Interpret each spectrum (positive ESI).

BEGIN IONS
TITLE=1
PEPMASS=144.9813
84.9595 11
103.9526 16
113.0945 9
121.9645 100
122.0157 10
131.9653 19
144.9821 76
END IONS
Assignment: Likely inorganic or metal-containing ion. (p = 0.80). RT 6.9 min.

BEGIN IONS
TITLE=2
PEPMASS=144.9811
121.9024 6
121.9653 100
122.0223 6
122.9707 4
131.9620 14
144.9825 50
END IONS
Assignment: Likely inorganic or metal-containing ion. (p = 0.80). RT 6.9 min.

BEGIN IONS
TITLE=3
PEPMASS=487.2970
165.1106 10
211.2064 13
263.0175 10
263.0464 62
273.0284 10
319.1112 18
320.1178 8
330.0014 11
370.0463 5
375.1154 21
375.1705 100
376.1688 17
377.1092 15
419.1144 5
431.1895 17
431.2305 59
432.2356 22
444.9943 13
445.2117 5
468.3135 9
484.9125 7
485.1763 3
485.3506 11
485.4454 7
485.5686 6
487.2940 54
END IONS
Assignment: [M+H]+ of C29H43O4P; best candidate, uncertain: CC(C)(C)c1cc2c(c(C(C)(C)C)c1)OP(=O)(O)Oc1c(cc(C(C)(C)C)cc1C(C)(C)C)C2. A better scan would help confirm this. (p = 0.52). RT 7.0 min.
Possible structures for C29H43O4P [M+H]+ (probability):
- CC(C)(C)c1cc2c(c(C(C)(C)C)c1)OP(=O)(O)Oc1c(cc(C(C)(C)C)cc1C(C)(C)C)C2: 0.52
- none of these: 0.48
Assigned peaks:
- 487.2940 C29H44O4P+ precursor
- 431.2305 C25H36O4P+
- 375.1705 C21H28O4P+
- 319.1112 C17H20O4P+
- 211.2064 C14H27O+

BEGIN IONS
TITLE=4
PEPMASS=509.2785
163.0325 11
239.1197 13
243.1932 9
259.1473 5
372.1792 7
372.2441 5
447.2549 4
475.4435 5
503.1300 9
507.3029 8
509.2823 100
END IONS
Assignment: Tentative composition C29H43NaO4P+. This ion alone may not settle the call. RT 7.0 min.

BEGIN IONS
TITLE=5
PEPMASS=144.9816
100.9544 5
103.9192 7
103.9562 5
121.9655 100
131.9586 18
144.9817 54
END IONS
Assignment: Likely inorganic or metal-containing ion. (p = 0.80). RT 7.0 min.

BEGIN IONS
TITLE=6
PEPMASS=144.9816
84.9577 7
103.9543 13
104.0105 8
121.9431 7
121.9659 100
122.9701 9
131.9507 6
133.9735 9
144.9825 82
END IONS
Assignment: Likely inorganic or metal-containing ion. (p = 0.80). RT 7.0 min.

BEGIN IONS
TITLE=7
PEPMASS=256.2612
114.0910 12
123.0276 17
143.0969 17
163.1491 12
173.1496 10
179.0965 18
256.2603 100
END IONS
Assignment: Tentative composition C16H34NO+. A better scan would help confirm this. RT 7.0 min.

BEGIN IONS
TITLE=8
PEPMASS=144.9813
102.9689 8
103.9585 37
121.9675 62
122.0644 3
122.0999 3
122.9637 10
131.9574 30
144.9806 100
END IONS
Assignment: Likely inorganic or metal-containing ion. (p = 0.80). RT 7.0 min.

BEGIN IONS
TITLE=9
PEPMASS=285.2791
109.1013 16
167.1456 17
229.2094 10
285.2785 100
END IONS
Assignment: Tentative composition C18H37O2+. RT 7.1 min.

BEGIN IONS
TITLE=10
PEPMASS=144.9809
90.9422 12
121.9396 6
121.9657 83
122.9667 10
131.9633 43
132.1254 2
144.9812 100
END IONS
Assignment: Tentative composition C5H2N2NaS+. A better scan would help confirm this. Much of the strong signal is not assigned to this ion. RT 7.1 min.

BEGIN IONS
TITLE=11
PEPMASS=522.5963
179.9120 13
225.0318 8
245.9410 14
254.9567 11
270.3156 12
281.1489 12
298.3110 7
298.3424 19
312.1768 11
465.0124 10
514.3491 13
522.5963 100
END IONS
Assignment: Tentative composition C36H76N+. RT 7.1 min.

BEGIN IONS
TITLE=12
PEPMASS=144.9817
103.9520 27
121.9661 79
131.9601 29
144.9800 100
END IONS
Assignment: Likely inorganic or metal-containing ion. (p = 0.80). RT 7.1 min.

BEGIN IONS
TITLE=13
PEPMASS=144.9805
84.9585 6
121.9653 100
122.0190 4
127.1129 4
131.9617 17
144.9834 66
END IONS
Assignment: Probably not a sample metabolite as such: iron adduct ion, FeC3H7NO2+. A better scan would help confirm this. (p = 0.93). RT 7.1 min.

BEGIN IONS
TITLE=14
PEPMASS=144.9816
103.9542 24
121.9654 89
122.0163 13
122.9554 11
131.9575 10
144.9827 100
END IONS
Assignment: Probably not a sample metabolite as such: iron adduct ion, FeC3H7NO2+. (p = 0.95). RT 7.1 min.

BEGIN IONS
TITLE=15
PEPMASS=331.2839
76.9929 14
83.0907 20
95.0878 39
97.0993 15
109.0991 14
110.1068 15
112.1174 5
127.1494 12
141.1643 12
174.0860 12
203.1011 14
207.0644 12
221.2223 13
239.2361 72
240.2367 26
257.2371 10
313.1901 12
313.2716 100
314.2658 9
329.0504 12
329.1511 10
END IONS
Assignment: A weak lead: MG 16:0, C19H38O4, [M+H]+. (p = 0.53). RT 7.2 min.
Assigned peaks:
- 313.2716 C19H37O3+
- 239.2361 C16H31O+
- 141.1643 C10H21+
- 127.1494 C9H19+
- 109.0991 C8H13+
- 97.0993 C7H13+

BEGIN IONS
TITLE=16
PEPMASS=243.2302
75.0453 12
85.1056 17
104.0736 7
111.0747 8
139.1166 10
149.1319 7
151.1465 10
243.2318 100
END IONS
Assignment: Tentative composition C15H31O2+. RT 7.2 min.

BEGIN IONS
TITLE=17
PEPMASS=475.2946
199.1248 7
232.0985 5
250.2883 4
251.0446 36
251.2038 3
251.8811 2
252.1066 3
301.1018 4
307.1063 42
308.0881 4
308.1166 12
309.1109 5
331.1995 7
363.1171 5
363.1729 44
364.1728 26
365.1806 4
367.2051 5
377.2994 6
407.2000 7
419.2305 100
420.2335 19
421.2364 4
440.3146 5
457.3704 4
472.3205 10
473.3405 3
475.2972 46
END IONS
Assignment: [M+H]+ of C28H43O4P; best candidate, uncertain: bis(2,4-ditert-butylphenyl) hydrogen phosphate, CC(C)(C)c1ccc(OP(=O)(O)Oc2ccc(C(C)(C)C)cc2C(C)(C)C)c(C(C)(C)C)c1. (p = 0.54). RT 7.2 min.
Possible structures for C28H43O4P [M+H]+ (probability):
- bis(2,4-ditert-butylphenyl) hydrogen phosphate, CC(C)(C)c1ccc(OP(=O)(O)Oc2ccc(C(C)(C)C)cc2C(C)(C)C)c(C(C)(C)C)c1: 0.54
- bis(3,5-ditert-butylphenyl) hydrogen phosphate, CC(C)(C)c1cc(OP(=O)(O)Oc2cc(C(C)(C)C)cc(C(C)(C)C)c2)cc(C(C)(C)C)c1: 0.04
- none of these: 0.42
Assigned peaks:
- 475.2972 C28H44O4P+ precursor
- 419.2305 C24H36O4P+
- 367.2051 C20H32O4P+
- 363.1729 C20H28O4P+
- 331.1995 C17H32O4P+
- 307.1063 C16H20O4P+
- 251.0446 C12H12O4P+

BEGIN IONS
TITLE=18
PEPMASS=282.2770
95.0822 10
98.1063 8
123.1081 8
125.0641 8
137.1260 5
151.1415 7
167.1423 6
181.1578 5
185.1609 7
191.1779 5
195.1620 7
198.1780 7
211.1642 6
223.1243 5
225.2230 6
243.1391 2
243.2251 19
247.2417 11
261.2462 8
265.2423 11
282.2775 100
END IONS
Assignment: The ion is C18H36NO+. A better scan would help confirm this. RT 7.3 min.

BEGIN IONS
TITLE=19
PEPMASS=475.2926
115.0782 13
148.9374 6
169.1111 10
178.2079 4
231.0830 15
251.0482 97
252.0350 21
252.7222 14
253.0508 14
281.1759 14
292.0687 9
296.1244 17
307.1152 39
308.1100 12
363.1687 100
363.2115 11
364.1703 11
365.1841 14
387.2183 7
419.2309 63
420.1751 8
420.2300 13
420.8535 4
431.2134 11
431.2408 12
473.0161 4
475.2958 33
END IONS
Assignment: The ion is C28H44O4P+. A better scan would help confirm this. RT 7.3 min.

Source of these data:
Organism: Staphylococcus aureus
MS platform: maXis
Material: bacterial isolate extract
Extract: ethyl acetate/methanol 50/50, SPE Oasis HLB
Clinical group: atopic dermatitis
Data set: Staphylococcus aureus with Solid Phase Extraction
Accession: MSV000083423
